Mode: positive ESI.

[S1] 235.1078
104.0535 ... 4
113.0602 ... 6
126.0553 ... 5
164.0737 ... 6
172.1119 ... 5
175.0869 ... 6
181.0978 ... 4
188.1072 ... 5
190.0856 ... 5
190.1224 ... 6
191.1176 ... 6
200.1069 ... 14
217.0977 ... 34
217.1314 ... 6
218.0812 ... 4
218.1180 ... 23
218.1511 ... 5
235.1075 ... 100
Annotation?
Composition C12H15N2O3+; not identified further. tR 2.9 min.

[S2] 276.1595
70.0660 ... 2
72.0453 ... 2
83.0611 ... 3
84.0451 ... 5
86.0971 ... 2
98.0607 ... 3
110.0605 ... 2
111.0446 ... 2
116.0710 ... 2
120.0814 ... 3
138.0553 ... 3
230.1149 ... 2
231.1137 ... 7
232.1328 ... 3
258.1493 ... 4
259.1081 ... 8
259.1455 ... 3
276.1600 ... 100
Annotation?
Ion formula probably C16H22NO3+. tR 2.9 min.
Assigned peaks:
- 276.1600 C16H22NO3+ precursor
- 258.1493 C16H20NO2+ (H2O lost)
- 138.0553 C7H8NO2+ (C9H14O lost)
- 120.0814 C8H10N+ (C8H12O3 lost)
- 116.0710 C5H10NO2+ (C11H12O lost)
- 111.0446 C6H7O2+ (C10H15NO lost)
- 110.0605 C6H8NO+ (C10H14O2 lost)
- 98.0607 C5H8NO+ (C11H14O2 lost)
- 86.0971 C5H12N+ (C11H10O3 lost)
- 84.0451 C4H6NO+ (C12H16O2 lost)
- 72.0453 C3H6NO+
- 70.0660 C4H8N+

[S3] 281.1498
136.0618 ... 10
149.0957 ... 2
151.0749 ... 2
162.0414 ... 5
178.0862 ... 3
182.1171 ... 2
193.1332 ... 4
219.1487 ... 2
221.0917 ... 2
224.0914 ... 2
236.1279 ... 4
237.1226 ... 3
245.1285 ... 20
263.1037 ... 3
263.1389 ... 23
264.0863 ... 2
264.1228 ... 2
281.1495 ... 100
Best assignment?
Ion formula probably C14H21N2O4+. tR 2.9 min.
Assigned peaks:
- 281.1495 C14H21N2O4+ precursor
- 264.1228 C14H18NO4+ (NH3 lost)
- 263.1389 C14H19N2O3+ (H2O lost)
- 245.1285 C14H17N2O2+ (2 H2O lost)
- 236.1279 C13H18NO3+ (CH3NO lost)
- 193.1332 C11H17N2O+ (C3H4O3 lost)
- 178.0862 C10H12NO2+ (C4H9NO2 lost)
- 151.0749 C9H11O2+ (C5H10N2O2 lost)
- 149.0957 C10H13O+ (C4H8N2O3 lost)
- 136.0618 C4H10NO4+ (C10H11N lost)

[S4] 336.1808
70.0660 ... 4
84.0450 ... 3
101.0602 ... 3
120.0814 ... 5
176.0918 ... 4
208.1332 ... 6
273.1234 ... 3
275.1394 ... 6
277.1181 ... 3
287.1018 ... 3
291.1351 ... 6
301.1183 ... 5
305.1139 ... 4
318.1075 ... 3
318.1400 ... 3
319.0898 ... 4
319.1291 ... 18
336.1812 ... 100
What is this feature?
Fragments with one fitting formula: 120.0814 C8H10N+, 101.0602 C5H9O2+, 84.0450 C4H6NO+, 70.0660 C4H8N+. Formula: undetermined. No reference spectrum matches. tR 3.0 min.

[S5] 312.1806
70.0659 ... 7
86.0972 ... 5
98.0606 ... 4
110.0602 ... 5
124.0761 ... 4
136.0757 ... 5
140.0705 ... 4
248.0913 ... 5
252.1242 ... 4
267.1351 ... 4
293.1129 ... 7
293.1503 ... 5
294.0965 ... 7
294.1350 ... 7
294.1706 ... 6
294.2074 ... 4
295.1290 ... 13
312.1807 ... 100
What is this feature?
Ion formula probably C16H26NO5+. Another ion of the same compound would help confirm this. tR 3.0 min.
Assigned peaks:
- 312.1807 C16H26NO5+ precursor
- 294.1706 C16H24NO4+ (H2O lost)
- 252.1242 C13H18NO4+ (C3H8O lost)
- 140.0705 C7H10NO2+ (C9H16O3 lost)
- 136.0757 C8H10NO+ (C8H16O4 lost)
- 124.0761 C7H10NO+ (C9H16O4 lost)
- 110.0602 C6H8NO+
- 98.0606 C5H8NO+
- 86.0972 C5H12N+
- 70.0659 C4H8N+

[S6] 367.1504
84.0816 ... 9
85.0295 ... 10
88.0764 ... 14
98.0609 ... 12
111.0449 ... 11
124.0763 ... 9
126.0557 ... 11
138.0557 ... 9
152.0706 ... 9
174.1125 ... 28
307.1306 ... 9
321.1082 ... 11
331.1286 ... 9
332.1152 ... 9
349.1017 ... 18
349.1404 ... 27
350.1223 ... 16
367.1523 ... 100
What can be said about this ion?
Ion C17H23N2O7+, likely [M+H]+ of C17H22N2O7; structure open. tR 3.0 min.
Assigned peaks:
- 367.1523 C17H23N2O7+ precursor
- 349.1404 C17H21N2O6+ (H2O lost)
- 332.1152 C17H18NO6+ (H2O + NH3 lost)
- 331.1286 C17H19N2O5+ (2 H2O lost)
- 321.1082 C15H17N2O6+ (C2H6O lost)
- 307.1306 C15H19N2O5+ (C2H4O2 lost)
- 174.1125 C8H16NO3+ (C9H7NO4 lost)
- 152.0706 C8H10NO2+
- 138.0557 C7H8NO2+
- 126.0557 C6H8NO2+
- 124.0763 C7H10NO+
- 111.0449 C6H7O2+
- 98.0609 C5H8NO+
- 88.0764 C4H10NO+
- 85.0295 C4H5O2+
- 84.0816 C5H10N+

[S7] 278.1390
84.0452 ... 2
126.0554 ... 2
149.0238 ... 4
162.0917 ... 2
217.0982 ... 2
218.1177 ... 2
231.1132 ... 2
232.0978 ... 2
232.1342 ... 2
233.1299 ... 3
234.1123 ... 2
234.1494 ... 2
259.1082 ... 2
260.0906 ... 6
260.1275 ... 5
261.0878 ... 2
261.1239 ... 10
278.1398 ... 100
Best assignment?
Ion C15H20NO4+, likely [M+H]+ of C15H19NO4; structure open. tR 3.0 min.

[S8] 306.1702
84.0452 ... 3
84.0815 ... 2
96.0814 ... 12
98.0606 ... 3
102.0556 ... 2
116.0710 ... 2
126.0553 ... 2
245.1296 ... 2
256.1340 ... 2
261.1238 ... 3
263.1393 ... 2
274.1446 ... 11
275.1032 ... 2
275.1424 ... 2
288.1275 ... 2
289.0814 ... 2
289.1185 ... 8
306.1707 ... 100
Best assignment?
Ion formula probably C17H24NO4+. A better scan would help confirm this. tR 3.0 min.
Assigned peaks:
- 306.1707 C17H24NO4+ precursor
- 274.1446 C16H20NO3+ (CH4O lost)
- 256.1340 C16H18NO2+ (CH6O2 lost)
- 126.0553 C6H8NO2+ (C11H16O2 lost)
- 116.0710 C5H10NO2+ (C12H14O2 lost)
- 102.0556 C4H8NO2+
- 98.0606 C5H8NO+
- 96.0814 C6H10N+
- 84.0815 C5H10N+
- 84.0452 C4H6NO+

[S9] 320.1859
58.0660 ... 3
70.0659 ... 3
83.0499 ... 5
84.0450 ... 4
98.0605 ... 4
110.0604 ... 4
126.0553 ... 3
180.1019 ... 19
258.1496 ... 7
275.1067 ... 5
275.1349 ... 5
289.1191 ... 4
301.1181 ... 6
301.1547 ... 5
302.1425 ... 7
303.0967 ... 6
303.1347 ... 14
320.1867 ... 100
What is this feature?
Ion C18H26NO4+, likely [M+H]+ of C18H25NO4; structure open. A better scan would help confirm this. tR 3.0 min.
Assigned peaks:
- 320.1867 C18H26NO4+ precursor
- 258.1496 C16H20NO2+ (C2H6O2 lost)
- 180.1019 C10H14NO2+ (C8H12O2 lost)
- 126.0553 C6H8NO2+ (C12H18O2 lost)
- 110.0604 C6H8NO+
- 98.0605 C5H8NO+
- 84.0450 C4H6NO+
- 83.0499 C5H7O+
- 70.0659 C4H8N+
- 58.0660 C3H8N+

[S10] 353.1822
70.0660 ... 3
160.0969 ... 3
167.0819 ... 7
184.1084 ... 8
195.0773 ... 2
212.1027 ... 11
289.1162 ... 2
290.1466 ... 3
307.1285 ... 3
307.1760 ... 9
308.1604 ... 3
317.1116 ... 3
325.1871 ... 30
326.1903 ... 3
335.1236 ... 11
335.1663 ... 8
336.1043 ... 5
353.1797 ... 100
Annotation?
Precursor loses CO to 325.1871. Fragments with one fitting formula: 167.0819 C8H11N2O2+, 70.0660 C4H8N+. Formula: undetermined. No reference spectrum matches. tR 3.0 min.

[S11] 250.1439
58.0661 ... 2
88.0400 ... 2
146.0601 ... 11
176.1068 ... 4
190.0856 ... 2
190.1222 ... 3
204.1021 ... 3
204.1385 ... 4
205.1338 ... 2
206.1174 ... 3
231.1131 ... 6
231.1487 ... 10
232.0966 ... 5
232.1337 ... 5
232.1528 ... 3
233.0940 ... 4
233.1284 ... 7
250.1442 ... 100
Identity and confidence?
Composition C14H20NO3+; not identified further. tR 3.0 min.

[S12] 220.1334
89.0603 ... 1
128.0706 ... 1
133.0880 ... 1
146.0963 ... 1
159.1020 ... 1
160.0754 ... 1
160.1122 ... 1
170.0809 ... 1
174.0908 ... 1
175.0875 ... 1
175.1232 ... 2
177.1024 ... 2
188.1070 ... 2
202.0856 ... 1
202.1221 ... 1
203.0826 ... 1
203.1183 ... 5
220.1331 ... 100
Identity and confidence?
Ion C13H18NO2+, likely [M+H]+ of C13H17NO2; structure open. tR 3.0 min.

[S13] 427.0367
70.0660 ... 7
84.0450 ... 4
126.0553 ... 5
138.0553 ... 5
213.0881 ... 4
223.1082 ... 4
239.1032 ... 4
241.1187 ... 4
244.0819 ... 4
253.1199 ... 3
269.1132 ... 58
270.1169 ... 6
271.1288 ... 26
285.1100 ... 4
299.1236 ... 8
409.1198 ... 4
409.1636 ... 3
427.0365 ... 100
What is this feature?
Fragments with one fitting formula: 138.0553 C7H8NO2+, 126.0553 C6H8NO2+, 84.0450 C4H6NO+, 70.0660 C4H8N+. Formula: undetermined. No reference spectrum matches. tR 3.0 min.

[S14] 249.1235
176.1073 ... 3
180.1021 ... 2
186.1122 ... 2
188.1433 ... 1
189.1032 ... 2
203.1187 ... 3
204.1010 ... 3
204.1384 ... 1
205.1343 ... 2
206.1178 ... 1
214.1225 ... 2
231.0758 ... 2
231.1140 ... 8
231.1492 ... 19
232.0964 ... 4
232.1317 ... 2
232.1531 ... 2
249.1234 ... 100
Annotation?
Ion formula probably C13H17N2O3+. A better scan would help confirm this. tR 3.0 min.

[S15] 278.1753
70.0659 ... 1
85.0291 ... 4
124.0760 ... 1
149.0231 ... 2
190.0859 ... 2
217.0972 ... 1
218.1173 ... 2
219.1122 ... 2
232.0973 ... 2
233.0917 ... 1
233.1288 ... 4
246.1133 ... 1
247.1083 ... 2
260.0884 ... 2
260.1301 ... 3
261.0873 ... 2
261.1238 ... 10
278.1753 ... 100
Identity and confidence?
Ion formula probably C16H24NO3+. A better scan would help confirm this. tR 3.0 min.

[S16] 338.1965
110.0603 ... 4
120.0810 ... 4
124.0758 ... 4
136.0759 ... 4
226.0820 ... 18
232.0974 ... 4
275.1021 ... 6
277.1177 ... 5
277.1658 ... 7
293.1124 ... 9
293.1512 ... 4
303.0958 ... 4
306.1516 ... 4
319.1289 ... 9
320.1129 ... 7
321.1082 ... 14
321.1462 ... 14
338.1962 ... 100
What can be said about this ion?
Ion formula probably C18H28NO5+. Another ion of the same compound would help confirm this. tR 3.0 min.

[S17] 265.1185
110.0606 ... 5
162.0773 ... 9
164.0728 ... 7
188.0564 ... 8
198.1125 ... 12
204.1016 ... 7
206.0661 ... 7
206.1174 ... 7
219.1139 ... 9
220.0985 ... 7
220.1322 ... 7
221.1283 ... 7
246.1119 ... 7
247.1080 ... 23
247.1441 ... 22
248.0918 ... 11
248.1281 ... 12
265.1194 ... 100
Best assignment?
Ion C13H17N2O4+, likely [M+H]+ of C13H16N2O4; structure open. tR 3.0 min.
Candidates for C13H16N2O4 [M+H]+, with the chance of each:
- COc1ccc(C2=NNC(=O)CC2CO)cc1OC: 37%
- other: 63%
Assigned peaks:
- 265.1194 C13H17N2O4+ precursor
- 248.0918 C13H14NO4+ (NH3 lost)
- 247.1080 C13H15N2O3+ (H2O lost)
- 221.1283 C12H17N2O2+ (CO2 lost)
- 220.0985 C12H14NO3+ (CH3NO lost)
- 219.1139 C12H15N2O2+ (CH2O2 lost)
- 206.1174 C12H16NO2+ (CHNO2 lost)
- 204.1016 C12H14NO2+ (CH3NO2 lost)
- 198.1125 C10H16NO3+ (C3HNO lost)
- 162.0773 C6H12NO4+ (C7H5N lost)
- 110.0606 C6H8NO+ (C7H9NO3 lost)

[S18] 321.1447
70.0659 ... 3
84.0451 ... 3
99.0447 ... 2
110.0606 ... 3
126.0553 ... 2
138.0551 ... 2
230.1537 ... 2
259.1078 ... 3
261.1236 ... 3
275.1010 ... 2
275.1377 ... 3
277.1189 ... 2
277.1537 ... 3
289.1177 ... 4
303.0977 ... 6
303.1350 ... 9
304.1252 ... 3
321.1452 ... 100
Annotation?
Ion C16H21N2O5+, likely [M+H]+ of C16H20N2O5; structure open. tR 3.0 min.
Assigned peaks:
- 321.1452 C16H21N2O5+ precursor
- 303.1350 C16H19N2O4+ (H2O lost)
- 277.1189 C14H17N2O4+ (C2H4O lost)
- 261.1236 C14H17N2O3+ (C2H4O2 lost)
- 259.1078 C14H15N2O3+ (C2H6O2 lost)
- 138.0551 C7H8NO2+ (C9H13NO3 lost)
- 126.0553 C6H8NO2+ (C10H13NO3 lost)
- 110.0606 C6H8NO+
- 99.0447 C5H7O2+
- 84.0451 C4H6NO+
- 70.0659 C4H8N+

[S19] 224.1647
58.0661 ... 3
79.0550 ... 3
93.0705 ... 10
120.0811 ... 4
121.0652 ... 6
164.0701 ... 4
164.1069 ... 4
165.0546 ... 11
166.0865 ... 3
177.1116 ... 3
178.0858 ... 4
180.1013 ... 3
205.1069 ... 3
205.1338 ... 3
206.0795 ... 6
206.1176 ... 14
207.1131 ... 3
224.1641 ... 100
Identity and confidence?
Ion formula probably C13H22NO2+. tR 3.1 min.

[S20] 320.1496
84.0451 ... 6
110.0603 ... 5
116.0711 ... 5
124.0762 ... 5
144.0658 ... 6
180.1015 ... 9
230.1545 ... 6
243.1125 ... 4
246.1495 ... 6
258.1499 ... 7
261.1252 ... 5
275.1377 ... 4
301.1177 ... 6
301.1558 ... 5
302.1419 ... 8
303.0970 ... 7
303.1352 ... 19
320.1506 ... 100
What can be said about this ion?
Ion formula probably C17H22NO5+. tR 3.1 min.
Assigned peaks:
- 320.1506 C17H22NO5+ precursor
- 258.1499 C16H20NO2+ (CH2O3 lost)
- 246.1495 C15H20NO2+ (C2H2O3 lost)
- 230.1545 C15H20NO+ (C2H2O4 lost)
- 180.1015 C10H14NO2+ (C7H8O3 lost)
- 144.0658 C6H10NO3+ (C11H12O2 lost)
- 124.0762 C7H10NO+ (C10H12O4 lost)
- 116.0711 C5H10NO2+
- 110.0603 C6H8NO+
- 84.0451 C4H6NO+

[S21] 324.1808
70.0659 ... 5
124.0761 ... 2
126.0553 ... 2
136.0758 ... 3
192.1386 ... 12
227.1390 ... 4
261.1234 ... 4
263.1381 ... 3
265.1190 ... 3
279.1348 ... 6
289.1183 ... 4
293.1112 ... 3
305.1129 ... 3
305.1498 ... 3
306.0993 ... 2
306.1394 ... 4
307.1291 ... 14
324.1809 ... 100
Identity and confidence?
Ion formula probably C17H26NO5+. Another ion of the same compound would help confirm this. tR 3.1 min.

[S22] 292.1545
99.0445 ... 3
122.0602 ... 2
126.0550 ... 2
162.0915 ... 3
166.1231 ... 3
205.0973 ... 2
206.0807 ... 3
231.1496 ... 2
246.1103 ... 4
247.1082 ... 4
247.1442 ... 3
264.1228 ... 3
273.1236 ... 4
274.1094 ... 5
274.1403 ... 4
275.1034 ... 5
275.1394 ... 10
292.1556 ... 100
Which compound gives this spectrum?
Ion formula probably C16H22NO4+. tR 3.1 min.

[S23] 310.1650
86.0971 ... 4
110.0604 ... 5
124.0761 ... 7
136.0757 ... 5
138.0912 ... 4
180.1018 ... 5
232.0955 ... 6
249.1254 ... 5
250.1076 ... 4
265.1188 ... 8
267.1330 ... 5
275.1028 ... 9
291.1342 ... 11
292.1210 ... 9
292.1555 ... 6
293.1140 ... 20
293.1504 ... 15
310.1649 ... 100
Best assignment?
Likely metal adduct ion. tR 3.1 min.

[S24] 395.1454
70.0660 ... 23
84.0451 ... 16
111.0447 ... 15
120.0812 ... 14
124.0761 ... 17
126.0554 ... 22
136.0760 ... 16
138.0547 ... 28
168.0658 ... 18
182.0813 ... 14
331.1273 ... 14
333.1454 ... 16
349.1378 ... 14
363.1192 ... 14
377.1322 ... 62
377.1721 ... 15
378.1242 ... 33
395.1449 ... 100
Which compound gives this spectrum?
Precursor loses CH4O to 363.1192. Fragments with one fitting formula: 168.0658 C8H10NO3+, 136.0760 C8H10NO+, 126.0554 C6H8NO2+, 124.0761 C7H10NO+, 120.0812 C8H10N+, 111.0447 C6H7O2+, 84.0451 C4H6NO+, 70.0660 C4H8N+. Formula: undetermined. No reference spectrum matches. tR 3.1 min.

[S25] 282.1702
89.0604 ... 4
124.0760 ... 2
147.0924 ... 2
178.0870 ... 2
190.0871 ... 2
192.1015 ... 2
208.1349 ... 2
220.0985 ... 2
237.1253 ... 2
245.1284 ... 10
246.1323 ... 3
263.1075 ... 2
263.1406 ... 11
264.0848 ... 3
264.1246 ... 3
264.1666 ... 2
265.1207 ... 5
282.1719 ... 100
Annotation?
Ion formula probably C15H24NO4+. tR 3.1 min.

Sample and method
Listed for the study as a whole: Synechococcus, environmental samples
Acquired on: Q Exactive
This injection: method: Pos mode, MS2
Title: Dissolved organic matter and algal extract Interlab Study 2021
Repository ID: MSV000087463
